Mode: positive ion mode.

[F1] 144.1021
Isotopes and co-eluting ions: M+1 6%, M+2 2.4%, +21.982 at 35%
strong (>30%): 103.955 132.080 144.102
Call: The ion is C7H14NO2+. A better scan would help confirm this. Much of the strong signal is not assigned to this ion. RT = 10.4 min Collision energy 15.

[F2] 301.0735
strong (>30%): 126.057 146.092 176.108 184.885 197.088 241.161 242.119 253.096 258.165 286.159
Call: Tentative composition C18H15NaOP+. This ion alone may not settle the call. Much of the strong signal is not assigned to this ion. The spectrum may be mixed. RT = 12.3 min Collision energy 15.

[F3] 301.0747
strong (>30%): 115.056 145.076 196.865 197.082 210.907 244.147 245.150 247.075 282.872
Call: Tentative composition C18H15NaOP+. This ion alone may not settle the call. Much of the strong signal is not assigned to this ion. The spectrum may be mixed. RT = 9.8 min Collision energy 15.

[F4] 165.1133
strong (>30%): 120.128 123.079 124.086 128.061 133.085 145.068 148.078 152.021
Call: The ion is C8H13N4+. A better scan would help confirm this. Much of the strong signal is not assigned to this ion. The spectrum may be mixed. RT = 11.9 min Collision energy 15.

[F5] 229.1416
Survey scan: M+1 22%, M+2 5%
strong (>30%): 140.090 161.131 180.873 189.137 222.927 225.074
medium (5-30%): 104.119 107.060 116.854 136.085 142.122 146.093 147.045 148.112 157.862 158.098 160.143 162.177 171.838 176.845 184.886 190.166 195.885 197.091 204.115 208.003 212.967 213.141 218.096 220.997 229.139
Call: By mass alone: 148.112 C10H14N+, 104.119 C4H14N3+. RT = 12.2 min Collision energy 15.

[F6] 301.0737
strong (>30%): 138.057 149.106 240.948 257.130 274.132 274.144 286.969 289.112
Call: Tentative composition C18H15NaOP+. This ion alone may not settle the call. Much of the strong signal is not assigned to this ion. The spectrum may be mixed. RT = 11.7 min Collision energy 15.

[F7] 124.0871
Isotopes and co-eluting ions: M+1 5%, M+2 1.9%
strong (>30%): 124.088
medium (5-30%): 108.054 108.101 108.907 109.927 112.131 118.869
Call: The ion is C6H10N3+. A better scan would help confirm this. RT = 12.7 min Collision energy 15.

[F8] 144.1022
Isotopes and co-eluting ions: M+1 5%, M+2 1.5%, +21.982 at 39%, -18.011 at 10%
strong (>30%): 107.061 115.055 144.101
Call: Tentative composition C7H14NO2+. A better scan would help confirm this. Much of the strong signal is not assigned to this ion. RT = 11.4 min Collision energy 15.

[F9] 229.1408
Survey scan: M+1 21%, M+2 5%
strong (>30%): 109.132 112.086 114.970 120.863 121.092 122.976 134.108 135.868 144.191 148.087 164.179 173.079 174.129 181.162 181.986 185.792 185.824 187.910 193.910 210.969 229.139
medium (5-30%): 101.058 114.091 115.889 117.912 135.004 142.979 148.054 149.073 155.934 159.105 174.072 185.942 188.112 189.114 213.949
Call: Losses from the precursor: C4H8 to 173.079. RT = 12.0 min Collision energy 15.

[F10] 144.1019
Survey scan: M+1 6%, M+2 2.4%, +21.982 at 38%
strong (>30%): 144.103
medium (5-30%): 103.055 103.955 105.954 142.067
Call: The ion is C7H14NO2+. RT = 9.7 min Collision energy 15.

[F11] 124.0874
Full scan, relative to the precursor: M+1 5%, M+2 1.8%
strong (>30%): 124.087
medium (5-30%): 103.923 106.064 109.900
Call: The ion is C6H10N3+. A better scan would help confirm this. RT = 12.1 min Collision energy 15.

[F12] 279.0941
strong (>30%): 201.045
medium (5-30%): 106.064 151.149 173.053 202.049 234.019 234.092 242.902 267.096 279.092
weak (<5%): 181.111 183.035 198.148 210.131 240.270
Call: The ion is C18H16OP+. A better scan would help confirm this. The spectrum may be mixed. RT = 11.9 min Collision energy 15.

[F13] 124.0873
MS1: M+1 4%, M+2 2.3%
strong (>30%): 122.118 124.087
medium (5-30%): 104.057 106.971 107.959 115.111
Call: Tentative composition C6H10N3+. A better scan would help confirm this. RT = 13.0 min Collision energy 15.

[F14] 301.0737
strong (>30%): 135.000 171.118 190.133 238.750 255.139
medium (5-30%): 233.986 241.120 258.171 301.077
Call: Tentative composition C18H15NaOP+. This ion alone may not settle the call. The spectrum may be mixed. RT = 10.6 min Collision energy 15.

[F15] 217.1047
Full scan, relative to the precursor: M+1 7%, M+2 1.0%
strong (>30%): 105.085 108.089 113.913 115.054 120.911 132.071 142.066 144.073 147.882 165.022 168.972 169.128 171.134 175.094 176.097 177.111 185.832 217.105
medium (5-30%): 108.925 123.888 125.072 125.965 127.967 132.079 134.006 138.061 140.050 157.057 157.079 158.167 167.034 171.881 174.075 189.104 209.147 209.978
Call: Losses from the precursor: C2H2O to 175.094. By mass alone: 115.054 C9H7+. RT = 10.0 min Collision energy 15.

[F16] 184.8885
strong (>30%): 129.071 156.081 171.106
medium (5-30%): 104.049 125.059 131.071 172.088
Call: No confident match or formula. The spectrum may be mixed. RT = 11.3 min Collision energy 15.

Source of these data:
MS platform: Waters SYNAPT G2-S
